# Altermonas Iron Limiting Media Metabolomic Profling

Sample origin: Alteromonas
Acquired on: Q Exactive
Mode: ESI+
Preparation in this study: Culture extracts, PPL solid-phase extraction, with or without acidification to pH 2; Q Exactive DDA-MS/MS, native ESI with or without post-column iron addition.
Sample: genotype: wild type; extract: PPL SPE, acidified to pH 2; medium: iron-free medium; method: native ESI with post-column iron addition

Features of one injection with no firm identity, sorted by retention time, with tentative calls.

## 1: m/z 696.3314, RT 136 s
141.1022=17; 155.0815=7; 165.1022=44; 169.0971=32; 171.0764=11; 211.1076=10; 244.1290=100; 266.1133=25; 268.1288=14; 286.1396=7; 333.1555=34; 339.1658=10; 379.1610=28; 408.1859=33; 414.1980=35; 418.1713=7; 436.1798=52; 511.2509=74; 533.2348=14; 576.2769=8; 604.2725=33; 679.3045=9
Best ion formula, uncertain: C29H46N9O11+. Another ion of the same compound would help confirm this.
Peak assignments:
- 679.3045: C29H43N8O11+ loss of NH3
- 604.2725: C27H38N7O9+ loss of C2H8N2O2
- 533.2348: C24H33N6O8+
- 511.2509: C22H35N6O8+
- 286.1396: C12H20N3O5+
- 268.1288: C12H18N3O4+
- 266.1133: C12H16N3O4+
- 244.1290: C10H18N3O4+
- 211.1076: C10H15N2O3+
- 171.0764: C7H11N2O3+
- 169.0971: C8H13N2O2+
- 165.1022: C9H13N2O+
- 155.0815: C7H11N2O2+
- 141.1022: C7H13N2O+

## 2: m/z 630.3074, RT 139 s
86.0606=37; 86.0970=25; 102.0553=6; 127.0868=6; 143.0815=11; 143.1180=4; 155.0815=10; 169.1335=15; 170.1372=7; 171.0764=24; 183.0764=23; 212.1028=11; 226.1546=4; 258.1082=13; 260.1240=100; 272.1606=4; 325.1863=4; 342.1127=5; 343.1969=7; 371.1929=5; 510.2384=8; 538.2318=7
Likely formula C26H43N7O11 ([M+H]+, ion C26H44N7O11+).
Peak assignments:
- 510.2384: C19H36N5O11+
- 260.1240: C10H18N3O5+
- 258.1082: C10H16N3O5+
- 226.1546: C11H20N3O2+
- 212.1028: C9H14N3O3+
- 183.0764: C8H11N2O3+
- 171.0764: C7H11N2O3+
- 169.1335: C9H17N2O+
- 155.0815: C7H11N2O2+
- 143.1180: C7H15N2O+
- 143.0815: C6H11N2O2+
- 127.0868: C6H11N2O+
- 102.0553: C4H8NO2+
- 86.0970: C5H12N+
- 86.0606: C4H8NO+

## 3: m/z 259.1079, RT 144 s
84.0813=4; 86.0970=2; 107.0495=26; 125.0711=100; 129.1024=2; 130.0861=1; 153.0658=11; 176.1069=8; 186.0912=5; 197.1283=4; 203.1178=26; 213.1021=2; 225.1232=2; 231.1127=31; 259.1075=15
[M+H]+ of C14H14N2O3; best candidate, uncertain: O=C1NC(Cc2ccc(O)cc2)C(=O)N2CCC=C12. Class: Carboxylic acids and derivatives.
Structure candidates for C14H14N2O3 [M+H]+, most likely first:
- O=C1NC(Cc2ccc(O)cc2)C(=O)N2CCC=C12: 0.61
- not listed: 0.39
Peak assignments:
- 259.1075: precursor
- 231.1127: C13H15N2O2+ loss of CO
- 203.1178: C12H15N2O+ loss of C2O2
- 186.0912: C12H12NO+ loss of C2H3NO2
- 176.1069: C11H14NO+ loss of C3HNO2
- 153.0658: C7H9N2O2+
- 125.0711: C6H9N2O+
- 107.0495: C7H7O+

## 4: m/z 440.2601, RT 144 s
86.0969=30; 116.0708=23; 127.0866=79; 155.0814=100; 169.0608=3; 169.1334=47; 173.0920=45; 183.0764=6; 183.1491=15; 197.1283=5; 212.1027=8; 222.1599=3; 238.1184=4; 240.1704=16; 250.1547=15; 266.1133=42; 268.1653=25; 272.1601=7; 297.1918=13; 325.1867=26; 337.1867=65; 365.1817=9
Low-mass fragments fit 173.0920 C7H13N2O3+, 127.0866 C6H11N2O+, 116.0708 C5H10NO2+, 86.0969 C5H12N+.

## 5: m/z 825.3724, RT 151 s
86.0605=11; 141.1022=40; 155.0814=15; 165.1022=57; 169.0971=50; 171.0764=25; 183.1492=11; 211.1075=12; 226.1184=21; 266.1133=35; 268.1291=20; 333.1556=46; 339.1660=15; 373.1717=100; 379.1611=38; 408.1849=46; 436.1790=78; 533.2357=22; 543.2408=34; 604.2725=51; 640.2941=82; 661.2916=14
Low-mass fragments fit 171.0764 C7H11N2O3+, 86.0605 C4H8NO+.

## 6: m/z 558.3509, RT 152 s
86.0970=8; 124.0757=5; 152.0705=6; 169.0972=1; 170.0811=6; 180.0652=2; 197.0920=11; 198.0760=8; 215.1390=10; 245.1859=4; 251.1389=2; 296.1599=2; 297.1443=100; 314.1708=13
Low-mass fragments fit 124.0757 C7H10NO+, 86.0970 C5H12N+.

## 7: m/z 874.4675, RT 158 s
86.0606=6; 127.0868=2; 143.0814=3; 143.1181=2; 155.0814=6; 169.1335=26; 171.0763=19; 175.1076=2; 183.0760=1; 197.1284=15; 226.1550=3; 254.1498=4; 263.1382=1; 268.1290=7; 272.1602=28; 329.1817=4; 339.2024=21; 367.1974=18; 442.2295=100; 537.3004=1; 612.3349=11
Low-mass fragments fit 171.0763 C7H11N2O3+, 86.0606 C4H8NO+.

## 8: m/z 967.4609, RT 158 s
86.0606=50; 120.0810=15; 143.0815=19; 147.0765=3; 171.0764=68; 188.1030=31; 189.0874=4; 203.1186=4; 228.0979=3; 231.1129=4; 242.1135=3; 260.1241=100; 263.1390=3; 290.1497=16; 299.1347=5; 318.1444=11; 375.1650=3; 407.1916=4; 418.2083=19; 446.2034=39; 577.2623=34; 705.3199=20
Low-mass fragments fit 171.0764 C7H11N2O3+, 143.0815 C6H11N2O2+, 120.0810 C8H10N+, 86.0606 C4H8NO+.

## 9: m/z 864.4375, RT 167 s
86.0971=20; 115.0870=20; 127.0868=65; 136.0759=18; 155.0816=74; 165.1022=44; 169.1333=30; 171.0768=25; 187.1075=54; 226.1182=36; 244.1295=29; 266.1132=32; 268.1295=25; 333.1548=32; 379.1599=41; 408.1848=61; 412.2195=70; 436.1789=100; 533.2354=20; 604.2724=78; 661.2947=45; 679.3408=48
Low-mass fragments fit 155.0816 C7H11N2O2+, 136.0759 C8H10NO+, 127.0868 C6H11N2O+, 115.0870 C5H11N2O+, 86.0971 C5H12N+.

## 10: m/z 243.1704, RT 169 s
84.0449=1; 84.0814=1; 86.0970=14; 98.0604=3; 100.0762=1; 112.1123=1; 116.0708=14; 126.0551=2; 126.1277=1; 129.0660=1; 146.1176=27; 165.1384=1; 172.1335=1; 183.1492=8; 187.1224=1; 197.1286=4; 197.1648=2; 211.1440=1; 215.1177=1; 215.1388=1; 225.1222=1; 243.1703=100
Likely formula C12H22N2O3 ([M+H]+, ion C12H23N2O3+). Class: Carboxylic acids and derivatives.
Peak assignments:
- 243.1703: precursor
- 211.1440: C11H19N2O2+ loss of CH4O
- 197.1648: C11H21N2O+ loss of CH2O2
- 197.1286: C10H17N2O2+ loss of C2H6O
- 183.1492: C10H19N2O+ loss of C2H4O2
- 146.1176: C7H16NO2+ loss of C5H7NO
- 126.1277: C8H16N+
- 126.0551: C6H8NO2+
- 116.0708: C5H10NO2+
- 100.0762: C5H10NO+
- 98.0604: C5H8NO+
- 86.0970: C5H12N+
- 84.0814: C5H10N+

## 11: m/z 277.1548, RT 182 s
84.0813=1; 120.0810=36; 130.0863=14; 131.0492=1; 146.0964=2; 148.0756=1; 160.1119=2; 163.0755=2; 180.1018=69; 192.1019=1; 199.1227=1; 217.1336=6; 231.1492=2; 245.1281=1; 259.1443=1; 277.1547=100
[M+H]+ of C15H20N2O3; a weak lead is COC(=O)C(Cc1ccccc1)NC(=O)C1CCCN1 or something close to it. Class: Carboxylic acids and derivatives.
Structure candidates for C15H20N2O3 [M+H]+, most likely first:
- COC(=O)C(Cc1ccccc1)NC(=O)C1CCCN1: 0.68
- not listed: 0.32
Peak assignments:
- 277.1547: precursor
- 217.1336: C13H17N2O+ loss of C2H4O2
- 180.1018: C10H14NO2+ loss of C5H7NO
- 130.0863: C6H12NO2+
- 120.0810: C8H10N+

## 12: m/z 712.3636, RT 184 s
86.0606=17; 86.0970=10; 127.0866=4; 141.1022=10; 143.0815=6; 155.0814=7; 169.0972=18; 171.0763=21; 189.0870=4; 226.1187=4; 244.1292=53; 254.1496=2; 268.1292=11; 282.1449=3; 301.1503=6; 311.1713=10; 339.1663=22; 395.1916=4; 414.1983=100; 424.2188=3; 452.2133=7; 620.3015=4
Low-mass fragments fit 171.0763 C7H11N2O3+, 143.0815 C6H11N2O2+, 86.0970 C5H12N+, 86.0606 C4H8NO+.

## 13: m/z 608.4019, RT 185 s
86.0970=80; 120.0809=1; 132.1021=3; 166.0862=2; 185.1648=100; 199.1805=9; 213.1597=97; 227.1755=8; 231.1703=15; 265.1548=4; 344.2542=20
Low-mass fragments fit 86.0970 C5H12N+.

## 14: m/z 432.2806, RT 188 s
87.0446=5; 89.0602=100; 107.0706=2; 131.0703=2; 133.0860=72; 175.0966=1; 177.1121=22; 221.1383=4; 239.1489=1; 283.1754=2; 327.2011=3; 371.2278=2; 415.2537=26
Likely Nonaethylene glycol, OCCOCCOCCOCCOCCOCCOCCOCCOCCO (C18H38O10, [M+NH4]+).
Structure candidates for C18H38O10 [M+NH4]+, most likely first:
- Nonaethylene glycol, OCCOCCOCCOCCOCCOCCOCCOCCOCCO: 0.88
- not listed: 0.12
Peak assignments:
- 415.2537: C18H39O10+ loss of NH3
- 221.1383: C10H21O5+ from *CCOCCOCCOCCOCCO
- 177.1121: C8H17O4+ from *CCOCCOCCOCCO
- 133.0860: C6H13O3+ from *CCOCCOCCO
- 89.0602: C4H9O2+ from *CCOCCO
- 87.0446: C4H7O2+

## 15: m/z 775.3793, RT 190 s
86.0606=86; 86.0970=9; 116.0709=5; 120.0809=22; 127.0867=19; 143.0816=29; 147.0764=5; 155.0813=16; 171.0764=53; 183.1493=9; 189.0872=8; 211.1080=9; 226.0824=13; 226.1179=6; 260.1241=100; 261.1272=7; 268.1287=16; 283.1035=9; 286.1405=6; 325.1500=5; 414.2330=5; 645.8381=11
Low-mass fragments fit 171.0764 C7H11N2O3+, 143.0816 C6H11N2O2+, 127.0867 C6H11N2O+, 120.0809 C8H10N+, 116.0709 C5H10NO2+, 86.0970 C5H12N+, 86.0606 C4H8NO+.
